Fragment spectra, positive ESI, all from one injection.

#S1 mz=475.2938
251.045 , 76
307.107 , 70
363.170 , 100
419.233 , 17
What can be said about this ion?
[M+H]+ of C28H43O4P; best candidate, uncertain: bis(2,4-ditert-butylphenyl) hydrogen phosphate, CC(C)(C)c1ccc(OP(=O)(O)Oc2ccc(C(C)(C)C)cc2C(C)(C)C)c(C(C)(C)C)c1. Likely class: Organic phosphoric acids and derivatives. RT 611 s.
Fragment ions: 251.045 = C12H12O4P+; 307.107 = C16H20O4P+; 363.170 = C20H28O4P+; 419.233 = C24H36O4P+ (C4H8 lost)
Possible structures for C28H43O4P [M+H]+ (probability): bis(2,4-ditert-butylphenyl) hydrogen phosphate, CC(C)(C)c1ccc(OP(=O)(O)Oc2ccc(C(C)(C)C)cc2C(C)(C)C)c(C(C)(C)C)c1: 0.59; not listed: 0.41

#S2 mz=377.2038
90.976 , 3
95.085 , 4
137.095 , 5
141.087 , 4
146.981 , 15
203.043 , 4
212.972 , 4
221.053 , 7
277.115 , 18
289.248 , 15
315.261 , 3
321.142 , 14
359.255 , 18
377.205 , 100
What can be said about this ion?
C16H35NaO6P+; most likely C16H35O6P as [M+Na]+. No structure assigned. RT 615 s.
Fragment ions: 95.085 = C7H11+; 137.095 = C9H13O+; 141.087 = C6H14NaO2+; 146.981 = C2H5NaO4P+; 203.043 = C6H13NaO4P+; 221.053 = C6H15NaO5P+; 277.115 = C10H23NaO5P+; 321.142 = C12H27NaO6P+ (C4H8 lost); 377.205 = precursor
Possible structures for C16H35O6P [M+Na]+ (probability): CCCCOCCOP(=O)(OCCCC)OCCOCCCC (in silico): 0.13; not listed: 0.87

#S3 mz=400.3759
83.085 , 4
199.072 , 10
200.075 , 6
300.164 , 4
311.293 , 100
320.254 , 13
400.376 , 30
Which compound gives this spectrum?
Tentatively 2-hydroxyethyl-dimethyl-(2-octadecanoyloxyethyl)azanium, CCCCCCCCCCCCCCCCCC(=O)OCC[N+](C)(C)CCO or a related isomer (C24H50NO3, [M]+). RT 621 s.
Fragment ions: 83.085 = C6H11+; 311.293 = C20H39O2+ (C4H11NO lost); 400.376 = precursor
Possible structures for C24H50NO3 [M]+ (probability): 2-hydroxyethyl-dimethyl-(2-octadecanoyloxyethyl)azanium, CCCCCCCCCCCCCCCCCC(=O)OCC[N+](C)(C)CCO: 0.53; not listed: 0.47

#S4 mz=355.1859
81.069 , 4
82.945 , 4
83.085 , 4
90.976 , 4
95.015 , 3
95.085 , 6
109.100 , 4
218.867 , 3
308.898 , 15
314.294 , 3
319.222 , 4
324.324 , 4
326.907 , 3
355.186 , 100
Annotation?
Ion formula probably C20H28NaO4+. Another ion of the same compound would help confirm this. RT 627 s.

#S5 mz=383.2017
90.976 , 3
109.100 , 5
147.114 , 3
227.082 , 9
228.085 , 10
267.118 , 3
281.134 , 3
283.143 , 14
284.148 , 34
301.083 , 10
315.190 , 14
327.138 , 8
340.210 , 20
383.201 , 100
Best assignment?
Ion formula probably C18H32NaO7+. Some main peaks are unassigned, so the spectrum may be mixed. RT 628 s.

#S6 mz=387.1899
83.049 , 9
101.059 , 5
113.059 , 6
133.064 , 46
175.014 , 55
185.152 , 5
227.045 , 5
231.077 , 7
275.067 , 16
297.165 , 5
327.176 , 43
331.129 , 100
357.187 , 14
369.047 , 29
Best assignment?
Mass differences fit C4H8 to 331.129. Ranked ion formulas (unconfirmed): C19H32O6P+ 0.08. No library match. RT 630 s.

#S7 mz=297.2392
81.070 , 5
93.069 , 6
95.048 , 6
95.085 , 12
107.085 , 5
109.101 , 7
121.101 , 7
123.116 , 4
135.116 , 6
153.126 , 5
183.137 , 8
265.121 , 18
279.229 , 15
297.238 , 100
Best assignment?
Mass differences fit H2O to 279.229. Formula: undetermined. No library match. RT 632 s.

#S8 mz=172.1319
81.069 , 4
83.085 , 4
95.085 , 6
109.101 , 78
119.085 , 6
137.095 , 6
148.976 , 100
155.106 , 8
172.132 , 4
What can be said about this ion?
C9H18NO2+; most likely C9H14O2 as [M+NH4]+. No structure assigned. Some main peaks are unassigned, so the spectrum may be mixed. RT 639 s.

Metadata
Instrument: Q Exactive
Run type: blank
Data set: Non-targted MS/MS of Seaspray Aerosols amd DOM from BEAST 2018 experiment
Tags: DOM, Seaspray, Aerosol
Accession: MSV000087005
